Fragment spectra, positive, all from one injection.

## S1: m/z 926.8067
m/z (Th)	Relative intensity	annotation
577.5977	13
579.5433	13	C41H71O+
603.6000	8
605.5469	45	C39H73O4+
625.5570	18
627.5472	29
629.5944	8
653.5757	26
909.0593	8
909.8108	100	C59H107NO5+•
-> Best ion formula, uncertain: C59H108NO6+. Confidence 0.77. RT = 4443 s

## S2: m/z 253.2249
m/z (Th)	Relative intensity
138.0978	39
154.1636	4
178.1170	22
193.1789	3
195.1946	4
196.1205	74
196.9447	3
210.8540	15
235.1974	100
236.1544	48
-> Ion formula C15H29N2O+; adduct and structure open. This scan alone may not settle the call. Some main peaks are unassigned, so the spectrum may be mixed. RT = 4491 s

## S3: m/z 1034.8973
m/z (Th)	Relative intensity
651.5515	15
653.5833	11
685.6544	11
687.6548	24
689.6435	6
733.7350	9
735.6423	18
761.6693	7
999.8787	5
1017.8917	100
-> Ion formula C67H120NO6+; adduct and structure open. This scan alone may not settle the call. RT = 4322 s

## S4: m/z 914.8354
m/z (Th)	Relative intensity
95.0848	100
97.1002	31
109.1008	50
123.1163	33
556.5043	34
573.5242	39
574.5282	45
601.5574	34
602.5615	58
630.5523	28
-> Low-mass fragments fit 123.1163 C9H15+, 109.1008 C8H13+, 97.1002 C7H13+, 95.0848 C7H11+. RT = 4300 s

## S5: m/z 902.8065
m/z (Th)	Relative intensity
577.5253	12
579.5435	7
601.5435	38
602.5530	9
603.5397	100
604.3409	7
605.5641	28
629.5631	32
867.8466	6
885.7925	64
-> Ion formula C57H108NO6+; adduct and structure open. RT = 4489 s

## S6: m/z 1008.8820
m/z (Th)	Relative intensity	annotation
627.6055	8	C43H79O2+
662.6765	11	C44H88NO2+
663.6816	12
683.7062	7
685.6085	9	C45H81O4+
709.6547	17
711.6703	8
735.6815	6	C47H91O5+
973.8865	6
991.8896	100	C65H117NO5+•
-> Ion formula C65H118NO6+; adduct and structure open. Class: Glycerolipids. This scan alone may not settle the call. Confidence 0.97. RT = 4306 s

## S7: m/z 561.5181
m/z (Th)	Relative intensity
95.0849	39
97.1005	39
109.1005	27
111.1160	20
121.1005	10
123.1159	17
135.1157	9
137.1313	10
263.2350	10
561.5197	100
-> Candidate ion formulas, none certain: C37H69O3+ 0.81. Under C37H69O3+: fragment formulas: 263.2350 C18H31O+, 137.1313 C10H17+, 135.1157 C10H15+, 123.1159 C9H15+, 121.1005 C9H13+, 111.1160 C8H15+, 109.1005 C8H13+, 97.1005 C7H13+, 95.0849 C7H11+. RT = 4280 s

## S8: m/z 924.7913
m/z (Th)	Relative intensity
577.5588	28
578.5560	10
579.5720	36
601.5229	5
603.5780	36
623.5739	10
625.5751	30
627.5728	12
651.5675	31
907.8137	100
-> Best ion formula, uncertain: C59H106NO6+. RT = 4412 s

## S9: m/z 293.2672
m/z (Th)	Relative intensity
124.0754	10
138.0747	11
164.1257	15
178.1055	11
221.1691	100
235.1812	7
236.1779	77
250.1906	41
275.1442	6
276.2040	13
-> Ion formula C17H33N4+; adduct and structure open. This scan alone may not settle the call. Some main peaks are unassigned, so the spectrum may be mixed. RT = 4465 s

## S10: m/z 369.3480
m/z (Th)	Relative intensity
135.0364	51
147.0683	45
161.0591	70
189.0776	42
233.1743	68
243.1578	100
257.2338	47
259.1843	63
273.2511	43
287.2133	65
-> Ion formula C27H45+; adduct and structure open. This scan alone may not settle the call. Some main peaks are unassigned, so the spectrum may be mixed. RT = 4277 s

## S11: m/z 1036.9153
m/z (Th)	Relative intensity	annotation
653.5852	14	C44H77O3+
655.6021	8
687.6799	16
690.6958	14	C50H90+•
691.6671	14	C49H87O+
735.6423	9	C46H87O6+
737.6621	15	C46H89O6+
763.6832	8
1002.0214	6
1019.9138	100	C67H121NO5+•
-> Best ion formula, uncertain: C67H122NO6+. Class: Glycerolipids. Confidence 0.76. RT = 4345 s

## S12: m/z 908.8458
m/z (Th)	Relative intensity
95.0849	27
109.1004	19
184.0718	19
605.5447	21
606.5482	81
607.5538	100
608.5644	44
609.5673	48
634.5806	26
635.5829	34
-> Best ion formula, uncertain: C57H112NO6+. What was isolated is the M+2 isotope of that ion. RT = 4329 s

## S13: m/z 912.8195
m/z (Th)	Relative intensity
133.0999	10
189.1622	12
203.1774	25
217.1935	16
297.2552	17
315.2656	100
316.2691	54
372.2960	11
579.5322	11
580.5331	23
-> Low-mass fragments fit 133.0999 C10H13+. RT = 4279 s

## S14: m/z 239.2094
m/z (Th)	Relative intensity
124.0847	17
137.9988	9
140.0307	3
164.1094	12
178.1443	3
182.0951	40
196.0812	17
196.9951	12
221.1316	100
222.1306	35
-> Ion formula C14H27N2O+; adduct and structure open. This scan alone may not settle the call. Some main peaks are unassigned, so the spectrum may be mixed. RT = 4461 s

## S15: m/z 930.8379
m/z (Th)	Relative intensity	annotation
579.5557	22
603.5266	9
605.5447	13	C39H73O4+
607.5501	53
629.5457	100	C41H73O4+
631.5318	21
633.5856	9
657.6003	38	C40H81O6+
895.8164	15
913.7656	61
-> Best ion formula, uncertain: C59H112NO6+. Class: Glycerolipids. Confidence 0.87. RT = 4313 s

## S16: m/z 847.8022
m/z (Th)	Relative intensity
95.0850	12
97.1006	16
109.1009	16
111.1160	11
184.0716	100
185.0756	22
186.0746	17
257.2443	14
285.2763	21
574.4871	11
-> Low-mass fragments fit 111.1160 C8H15+, 109.1009 C8H13+, 97.1006 C7H13+, 95.0850 C7H11+. RT = 4358 s

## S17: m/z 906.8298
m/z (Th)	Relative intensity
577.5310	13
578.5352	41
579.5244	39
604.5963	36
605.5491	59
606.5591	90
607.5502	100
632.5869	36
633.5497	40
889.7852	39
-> Best ion formula, uncertain: C57H110NO6+. What was isolated is the M+2 isotope of that ion. RT = 4283 s

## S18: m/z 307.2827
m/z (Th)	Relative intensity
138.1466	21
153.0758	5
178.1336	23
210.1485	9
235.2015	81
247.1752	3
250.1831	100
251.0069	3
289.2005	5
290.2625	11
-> Ion formula C18H35N4+; adduct and structure open. This scan alone may not settle the call. Some main peaks are unassigned, so the spectrum may be mixed. RT = 4482 s

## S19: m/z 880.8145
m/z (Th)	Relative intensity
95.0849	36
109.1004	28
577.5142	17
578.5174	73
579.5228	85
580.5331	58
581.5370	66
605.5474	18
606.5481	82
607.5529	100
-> Low-mass fragments fit 109.1004 C8H13+, 95.0849 C7H11+. RT = 4282 s

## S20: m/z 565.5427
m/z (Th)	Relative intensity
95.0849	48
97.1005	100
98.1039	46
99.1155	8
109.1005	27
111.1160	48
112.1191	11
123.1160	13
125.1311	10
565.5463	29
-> Candidate ion formulas, none certain: C39H69N2+ 0.10. Low-mass fragments fit 125.1311 C9H17+, 123.1160 C9H15+, 111.1160 C8H15+, 109.1005 C8H13+, 99.1155 C7H15+, 97.1005 C7H13+, 95.0849 C7H11+. RT = 4318 s

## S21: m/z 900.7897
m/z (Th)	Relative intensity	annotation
287.2029	4
551.5504	8	C40H71+
577.5750	13
579.5562	40
599.5358	14	C40H71O3+
601.5425	66
603.5557	31	C39H73NO3+•
627.5532	37	C38H75O6+
865.7941	9
883.7700	100	C57H103O6+ loss of NH3
-> Best ion formula, uncertain: C57H106NO6+. Confidence 0.52. RT = 4340 s

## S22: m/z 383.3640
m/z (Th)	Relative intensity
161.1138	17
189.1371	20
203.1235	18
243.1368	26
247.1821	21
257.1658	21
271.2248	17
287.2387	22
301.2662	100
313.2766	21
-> Ion formula C28H47+; adduct and structure open. This scan alone may not settle the call. Some main peaks are unassigned, so the spectrum may be mixed. RT = 4383 s

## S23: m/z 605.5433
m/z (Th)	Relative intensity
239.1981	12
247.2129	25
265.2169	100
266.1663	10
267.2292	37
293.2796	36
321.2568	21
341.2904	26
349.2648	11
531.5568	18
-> Ion formula C39H73O4+; adduct and structure open. This scan alone may not settle the call. RT = 4286 s

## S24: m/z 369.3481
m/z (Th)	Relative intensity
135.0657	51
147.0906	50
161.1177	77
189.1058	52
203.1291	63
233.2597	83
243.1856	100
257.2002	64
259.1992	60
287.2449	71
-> Ion formula C27H45+; adduct and structure open. This scan alone may not settle the call. Some main peaks are unassigned, so the spectrum may be mixed. RT = 4333 s

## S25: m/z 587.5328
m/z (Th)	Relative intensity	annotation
95.0849	60	C7H11+
97.1005	100	C7H13+
107.0849	10	C8H11+
109.1005	37	C8H13+
111.1160	41	C8H15+
121.0999	13	C9H13+
123.1160	21	C9H15+
135.1157	11	C10H15+
137.1310	10	C10H17+
587.5375	17	C39H71O3+ (precursor)
-> Best ion formula, uncertain: C39H71O3+. Another ion of the same compound would help confirm this. Confidence 0.66. RT = 4283 s

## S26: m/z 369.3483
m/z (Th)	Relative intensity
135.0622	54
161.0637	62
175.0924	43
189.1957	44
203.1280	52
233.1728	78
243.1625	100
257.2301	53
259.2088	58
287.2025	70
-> Ion formula C27H45+; adduct and structure open. This scan alone may not settle the call. Some main peaks are unassigned, so the spectrum may be mixed. RT = 4458 s

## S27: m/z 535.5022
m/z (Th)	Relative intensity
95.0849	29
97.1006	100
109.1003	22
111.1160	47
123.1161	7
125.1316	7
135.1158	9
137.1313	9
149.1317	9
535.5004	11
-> Candidate ion formulas, none certain: C35H67O3+ 0.66. Under C35H67O3+: main product ions: 149.1317 C11H17+, 137.1313 C10H17+, 135.1158 C10H15+, 125.1316 C9H17+, 123.1161 C9H15+, 111.1160 C8H15+, 109.1003 C8H13+, 97.1006 C7H13+, 95.0849 C7H11+. RT = 4278 s

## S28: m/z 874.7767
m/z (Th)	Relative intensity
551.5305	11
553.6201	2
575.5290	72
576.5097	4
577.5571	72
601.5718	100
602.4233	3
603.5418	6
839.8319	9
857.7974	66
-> Ion formula C55H104NO6+; adduct and structure open. This scan alone may not settle the call. RT = 4340 s

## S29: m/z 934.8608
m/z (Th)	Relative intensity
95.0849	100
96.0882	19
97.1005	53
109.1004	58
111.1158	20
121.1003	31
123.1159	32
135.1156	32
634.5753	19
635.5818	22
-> Low-mass fragments fit 135.1156 C10H15+, 123.1159 C9H15+, 121.1003 C9H13+, 111.1158 C8H15+, 109.1004 C8H13+, 97.1005 C7H13+, 95.0849 C7H11+. RT = 4327 s

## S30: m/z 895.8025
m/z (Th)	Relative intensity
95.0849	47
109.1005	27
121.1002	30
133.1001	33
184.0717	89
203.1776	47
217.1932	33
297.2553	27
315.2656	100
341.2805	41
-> Low-mass fragments fit 133.1001 C10H13+, 121.1002 C9H13+, 109.1005 C8H13+, 95.0849 C7H11+. RT = 4303 s

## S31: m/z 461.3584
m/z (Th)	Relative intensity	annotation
97.1020	4
99.9028	5
100.1111	9
133.0878	4
149.0222	100	C8H5O3+
247.2746	4
325.6805	5
389.2508	10
443.3873	6
461.3642	14	C29H49O4+ (precursor)
-> Ion C29H49O4+, likely [M+H]+ of C29H48O4; structure open. Class: Benzene and substituted derivatives. Confidence 0.77. RT = 4486 s.
Candidates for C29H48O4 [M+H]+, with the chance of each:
  0.20 1-O-decyl 2-O-undecyl benzene-1,2-dicarboxylate, CCCCCCCCCCCOC(=O)c1ccccc1C(=O)OCCCCCCCCCC
  0.07 2-henicosoxycarbonylbenzoic acid, CCCCCCCCCCCCCCCCCCCCCOC(=O)c1ccccc1C(=O)O
  0.73 something else

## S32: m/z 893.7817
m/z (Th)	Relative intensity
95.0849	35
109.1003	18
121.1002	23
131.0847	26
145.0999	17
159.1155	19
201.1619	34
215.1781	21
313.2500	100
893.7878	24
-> Low-mass fragments fit 159.1155 C12H15+, 145.0999 C11H13+, 131.0847 C10H11+, 121.1002 C9H13+, 109.1003 C8H13+, 95.0849 C7H11+. RT = 4275 s

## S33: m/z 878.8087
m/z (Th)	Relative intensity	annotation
551.5173	6
577.5527	99	C38H73O3+
578.4856	3
579.5543	75
580.3772	2
605.5565	100
861.7595	9
-> Best ion formula, uncertain: C55H108NO6+. Confidence 0.79. RT = 4295 s

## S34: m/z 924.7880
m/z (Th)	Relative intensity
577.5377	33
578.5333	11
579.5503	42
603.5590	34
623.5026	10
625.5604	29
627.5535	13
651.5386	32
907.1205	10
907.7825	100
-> Ion formula C59H106NO6+; adduct and structure open. This scan alone may not settle the call. RT = 4344 s

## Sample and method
Source: Mus musculus
Study design: Lipidomics of mouse lungs during normal postnatal development, comparing post-natal day 7, day 14 and adult animals. Lipid fractions from a modified Folch extraction were analysed by LC-MS/MS.
Method: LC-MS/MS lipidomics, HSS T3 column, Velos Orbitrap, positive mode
Material: lung
Strain: C57BL/6J
Title: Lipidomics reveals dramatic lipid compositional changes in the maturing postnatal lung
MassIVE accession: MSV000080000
